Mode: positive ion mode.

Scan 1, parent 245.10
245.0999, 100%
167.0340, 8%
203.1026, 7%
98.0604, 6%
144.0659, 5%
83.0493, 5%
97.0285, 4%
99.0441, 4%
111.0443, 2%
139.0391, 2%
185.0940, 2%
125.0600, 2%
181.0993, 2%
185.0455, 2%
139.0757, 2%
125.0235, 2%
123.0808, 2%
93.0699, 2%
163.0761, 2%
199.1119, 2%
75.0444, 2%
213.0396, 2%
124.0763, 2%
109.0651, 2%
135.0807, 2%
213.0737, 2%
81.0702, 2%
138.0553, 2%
Low-mass fragments fit 138.0553 C7H8NO2+, 135.0807 C9H11O+, 124.0763 C7H10NO+, 109.0651 C7H9O+, 99.0441 C5H7O2+, 98.0604 C5H8NO+, 93.0699 C7H9+, 83.0493 C5H7O+, 81.0702 C6H9+, 75.0444 C3H7O2+. tR 92 s.

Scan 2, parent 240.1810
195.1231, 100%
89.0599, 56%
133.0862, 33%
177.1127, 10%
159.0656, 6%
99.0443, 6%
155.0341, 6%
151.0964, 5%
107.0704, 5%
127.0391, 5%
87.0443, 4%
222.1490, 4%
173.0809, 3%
Low-mass fragments fit 151.0964 C6H15O4+, 107.0704 C4H11O3+. tR 94 s.

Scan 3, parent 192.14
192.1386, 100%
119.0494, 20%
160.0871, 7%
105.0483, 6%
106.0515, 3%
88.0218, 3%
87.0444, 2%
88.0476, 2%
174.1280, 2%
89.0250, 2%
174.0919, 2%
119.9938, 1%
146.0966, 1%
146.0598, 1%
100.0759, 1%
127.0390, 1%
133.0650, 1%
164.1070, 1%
Low-mass fragments fit 174.1280 C12H16N+, 146.0966 C10H12N+, 100.0759 C5H10NO+. tR 94 s.

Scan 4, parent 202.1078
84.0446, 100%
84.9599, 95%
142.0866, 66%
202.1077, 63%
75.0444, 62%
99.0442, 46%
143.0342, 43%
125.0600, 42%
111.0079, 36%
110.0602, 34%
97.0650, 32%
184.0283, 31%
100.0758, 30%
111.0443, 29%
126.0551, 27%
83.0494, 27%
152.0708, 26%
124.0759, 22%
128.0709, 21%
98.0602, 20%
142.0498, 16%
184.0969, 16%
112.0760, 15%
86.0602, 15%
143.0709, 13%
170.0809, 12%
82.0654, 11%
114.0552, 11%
Low-mass fragments fit 170.0809 C8H12NO3+, 143.0709 C7H11O3+, 143.0342 C6H7O4+, 142.0866 C7H12NO2+, 142.0498 C6H8NO3+, 128.0709 C6H10NO2+, 126.0551 C6H8NO2+, 125.0600 C7H9O2+, 124.0759 C7H10NO+, 114.0552 C5H8NO2+, 112.0760 C6H10NO+, 111.0443 C6H7O2+, 110.0602 C6H8NO+, 100.0758 C5H10NO+, 99.0442 C5H7O2+, 98.0602 C5H8NO+, 97.0650 C6H9O+, 86.0602 C4H8NO+, 84.0446 C4H6NO+, 83.0494 C5H7O+, 82.0654 C5H8N+, 75.0444 C3H7O2+. Commonly read as 84.0446 (glutamate or glutamine fragment), though other structures fit. tR 94 s.

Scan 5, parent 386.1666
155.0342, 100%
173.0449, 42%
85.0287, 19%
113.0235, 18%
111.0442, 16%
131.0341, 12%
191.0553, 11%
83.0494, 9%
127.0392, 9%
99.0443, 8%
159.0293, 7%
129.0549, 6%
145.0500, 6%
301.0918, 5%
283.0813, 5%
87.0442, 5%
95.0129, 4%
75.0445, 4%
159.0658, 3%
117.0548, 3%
Low-mass fragments fit 173.0449 C7H9O5+, 159.0293 C6H7O5+, 155.0342 C7H7O4+, 145.0500 C6H9O4+, 131.0341 C5H7O4+, 129.0549 C6H9O3+, 127.0392 C6H7O3+, 113.0235 C5H5O3+, 111.0442 C6H7O2+, 99.0443 C5H7O2+, 85.0287 C4H5O2+, 83.0494 C5H7O+. tR 95 s.

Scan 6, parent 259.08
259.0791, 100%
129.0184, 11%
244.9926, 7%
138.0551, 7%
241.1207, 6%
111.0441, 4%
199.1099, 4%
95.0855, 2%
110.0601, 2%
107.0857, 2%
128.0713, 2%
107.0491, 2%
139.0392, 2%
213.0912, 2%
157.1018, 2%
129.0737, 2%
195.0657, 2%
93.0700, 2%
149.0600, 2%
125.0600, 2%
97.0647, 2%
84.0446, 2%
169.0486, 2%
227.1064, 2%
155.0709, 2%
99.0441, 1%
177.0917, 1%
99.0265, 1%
Low-mass fragments fit 157.1018 C12H13+, 155.0709 C8H11O3+, 139.0392 C7H7O3+, 138.0551 C7H8NO2+, 129.0184 C5H5O4+, 128.0713 C6H10NO2+, 125.0600 C7H9O2+, 111.0441 C6H7O2+, 110.0601 C6H8NO+, 107.0857 C8H11+, 107.0491 C7H7O+, 99.0441 C5H7O2+, 97.0647 C6H9O+, 95.0855 C7H11+, 93.0700 C7H9+, 84.0446 C4H6NO+. tR 95 s.

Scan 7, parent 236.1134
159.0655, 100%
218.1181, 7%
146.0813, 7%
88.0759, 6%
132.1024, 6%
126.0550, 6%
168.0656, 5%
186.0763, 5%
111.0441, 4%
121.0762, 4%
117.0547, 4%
Low-mass fragments fit 159.0655 C7H11O4+, 146.0813 C6H12NO3+, 132.1024 C6H14NO2+, 88.0759 C4H10NO+. tR 96 s.

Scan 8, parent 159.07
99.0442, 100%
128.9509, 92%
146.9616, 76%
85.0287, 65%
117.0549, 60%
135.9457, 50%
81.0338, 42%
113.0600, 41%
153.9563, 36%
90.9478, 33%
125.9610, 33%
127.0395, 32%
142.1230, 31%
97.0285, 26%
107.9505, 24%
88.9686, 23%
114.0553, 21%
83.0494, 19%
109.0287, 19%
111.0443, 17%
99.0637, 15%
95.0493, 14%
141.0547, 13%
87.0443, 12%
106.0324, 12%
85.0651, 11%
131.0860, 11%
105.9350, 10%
Reads as inorganic or metal-containing ion. A better scan would help confirm this. tR 96 s.

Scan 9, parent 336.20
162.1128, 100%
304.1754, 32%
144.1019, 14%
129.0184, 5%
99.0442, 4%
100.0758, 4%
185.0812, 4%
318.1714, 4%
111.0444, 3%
Low-mass fragments fit 162.1128 C7H16NO3+, 144.1019 C7H14NO2+, 129.0184 C5H5O4+. tR 97 s.

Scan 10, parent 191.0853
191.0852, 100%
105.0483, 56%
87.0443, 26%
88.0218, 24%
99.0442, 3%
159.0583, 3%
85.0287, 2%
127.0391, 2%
Low-mass fragments fit 87.0443 C4H7O2+. tR 97 s.

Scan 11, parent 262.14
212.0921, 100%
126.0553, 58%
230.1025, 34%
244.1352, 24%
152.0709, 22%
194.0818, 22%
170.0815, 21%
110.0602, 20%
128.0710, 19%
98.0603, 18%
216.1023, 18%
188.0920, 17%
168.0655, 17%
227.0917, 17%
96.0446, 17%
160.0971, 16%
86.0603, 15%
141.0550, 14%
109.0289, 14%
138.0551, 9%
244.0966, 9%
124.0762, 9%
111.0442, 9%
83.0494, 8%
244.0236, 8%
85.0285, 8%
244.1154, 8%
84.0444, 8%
Low-mass fragments fit 170.0815 C8H12NO3+, 168.0655 C8H10NO3+, 160.0971 C7H14NO3+, 152.0709 C8H10NO2+, 141.0550 C7H9O3+, 138.0551 C7H8NO2+, 128.0710 C6H10NO2+, 126.0553 C6H8NO2+, 124.0762 C7H10NO+, 111.0442 C6H7O2+, 110.0602 C6H8NO+, 109.0289 C6H5O2+, 98.0603 C5H8NO+, 96.0446 C5H6NO+, 86.0603 C4H8NO+, 85.0285 C4H5O2+, 84.0444 C4H6NO+, 83.0494 C5H7O+. tR 98 s.

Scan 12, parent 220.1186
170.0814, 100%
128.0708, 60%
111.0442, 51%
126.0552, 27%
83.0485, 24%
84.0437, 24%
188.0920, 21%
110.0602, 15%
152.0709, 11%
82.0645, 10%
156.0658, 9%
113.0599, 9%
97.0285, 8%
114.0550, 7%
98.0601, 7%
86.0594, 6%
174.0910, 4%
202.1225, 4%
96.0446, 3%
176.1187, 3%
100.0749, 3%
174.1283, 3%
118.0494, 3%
Low-mass fragments fit 128.0708 C6H10NO2+, 114.0550 C5H8NO2+, 113.0599 C6H9O2+, 98.0601 C5H8NO+. tR 98 s.

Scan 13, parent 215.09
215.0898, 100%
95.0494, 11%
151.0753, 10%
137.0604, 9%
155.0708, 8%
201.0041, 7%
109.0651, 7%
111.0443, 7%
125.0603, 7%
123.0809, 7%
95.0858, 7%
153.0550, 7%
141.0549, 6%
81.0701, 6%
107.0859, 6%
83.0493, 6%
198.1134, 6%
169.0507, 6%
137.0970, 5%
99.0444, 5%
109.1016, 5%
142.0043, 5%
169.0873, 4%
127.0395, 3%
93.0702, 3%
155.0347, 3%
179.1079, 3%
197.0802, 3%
Low-mass fragments fit 169.0507 C9H5N4+, 155.0708 C8H11O3+, 153.0550 C8H9O3+, 141.0549 C7H9O3+, 127.0395 C6H7O3+, 125.0603 C7H9O2+, 123.0809 C8H11O+, 111.0443 C6H7O2+, 109.1016 C8H13+, 109.0651 C7H9O+, 107.0859 C8H11+, 99.0444 C5H7O2+, 95.0858 C7H11+, 95.0494 C6H7O+, 93.0702 C7H9+, 83.0493 C5H7O+, 81.0701 C6H9+. tR 99 s.

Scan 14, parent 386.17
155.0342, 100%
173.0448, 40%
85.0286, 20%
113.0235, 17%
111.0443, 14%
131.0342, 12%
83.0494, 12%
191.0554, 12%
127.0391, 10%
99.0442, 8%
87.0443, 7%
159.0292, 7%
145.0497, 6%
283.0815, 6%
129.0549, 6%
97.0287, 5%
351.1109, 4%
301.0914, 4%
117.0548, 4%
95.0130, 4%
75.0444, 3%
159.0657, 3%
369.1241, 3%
Low-mass fragments fit 173.0448 C7H9O5+, 159.0292 C6H7O5+, 155.0342 C7H7O4+, 145.0497 C6H9O4+, 131.0342 C5H7O4+, 129.0549 C6H9O3+, 127.0391 C6H7O3+, 113.0235 C5H5O3+, 111.0443 C6H7O2+, 99.0442 C5H7O2+, 87.0443 C4H7O2+, 85.0286 C4H5O2+, 83.0494 C5H7O+. tR 101 s.

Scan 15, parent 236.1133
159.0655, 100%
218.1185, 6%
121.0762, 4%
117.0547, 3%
Low-mass fragments fit 159.0655 C7H11O4+. tR 102 s.

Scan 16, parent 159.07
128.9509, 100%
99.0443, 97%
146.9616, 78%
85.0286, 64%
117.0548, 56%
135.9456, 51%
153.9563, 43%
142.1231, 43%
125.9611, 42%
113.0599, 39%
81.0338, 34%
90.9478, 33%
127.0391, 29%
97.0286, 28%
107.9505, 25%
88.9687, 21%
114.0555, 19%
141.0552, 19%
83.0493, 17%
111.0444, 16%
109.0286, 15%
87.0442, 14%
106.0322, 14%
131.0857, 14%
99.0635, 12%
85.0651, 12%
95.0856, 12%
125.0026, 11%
Reads as inorganic or metal-containing ion. A better scan would help confirm this. tR 102 s.

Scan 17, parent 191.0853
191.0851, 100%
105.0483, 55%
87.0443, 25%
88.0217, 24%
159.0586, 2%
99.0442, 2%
Low-mass fragments fit 87.0443 C4H7O2+. tR 103 s.

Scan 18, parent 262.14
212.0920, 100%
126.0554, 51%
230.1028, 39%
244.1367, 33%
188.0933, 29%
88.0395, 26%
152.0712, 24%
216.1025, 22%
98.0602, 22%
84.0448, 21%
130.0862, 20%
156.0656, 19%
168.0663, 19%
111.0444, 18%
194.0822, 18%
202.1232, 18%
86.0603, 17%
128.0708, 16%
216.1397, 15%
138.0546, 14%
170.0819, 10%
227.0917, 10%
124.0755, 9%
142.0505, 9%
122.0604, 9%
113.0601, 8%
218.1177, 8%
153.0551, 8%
Low-mass fragments fit 170.0819 C8H12NO3+, 156.0656 C7H10NO3+, 153.0551 C8H9O3+, 152.0712 C8H10NO2+, 142.0505 C6H8NO3+, 130.0862 C6H12NO2+, 128.0708 C6H10NO2+, 126.0554 C6H8NO2+, 124.0755 C7H10NO+, 122.0604 C7H8NO+, 113.0601 C6H9O2+, 111.0444 C6H7O2+, 98.0602 C5H8NO+, 88.0395 C3H6NO2+, 86.0603 C4H8NO+, 84.0448 C4H6NO+. Commonly read as 84.0448 (glutamate or glutamine fragment), though other structures fit. tR 104 s.

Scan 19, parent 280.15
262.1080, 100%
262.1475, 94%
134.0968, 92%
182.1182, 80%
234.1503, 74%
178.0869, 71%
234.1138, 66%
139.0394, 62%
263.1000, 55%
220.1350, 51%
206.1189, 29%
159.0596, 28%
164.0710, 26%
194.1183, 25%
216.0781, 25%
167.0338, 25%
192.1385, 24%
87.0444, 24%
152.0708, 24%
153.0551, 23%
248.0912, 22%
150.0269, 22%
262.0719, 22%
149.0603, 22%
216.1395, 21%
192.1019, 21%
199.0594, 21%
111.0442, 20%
Low-mass fragments fit 134.0968 C9H12N+, 87.0444 C4H7O2+. tR 105 s.

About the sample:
Source given for the study: environmental samples
MS platform: Q Exactive
Study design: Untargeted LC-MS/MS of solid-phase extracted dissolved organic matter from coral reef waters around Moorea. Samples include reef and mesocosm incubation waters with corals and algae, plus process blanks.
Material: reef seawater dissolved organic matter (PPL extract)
Extract: solid-phase extraction (PPL)
Setting: coral reef, Moorea
Study: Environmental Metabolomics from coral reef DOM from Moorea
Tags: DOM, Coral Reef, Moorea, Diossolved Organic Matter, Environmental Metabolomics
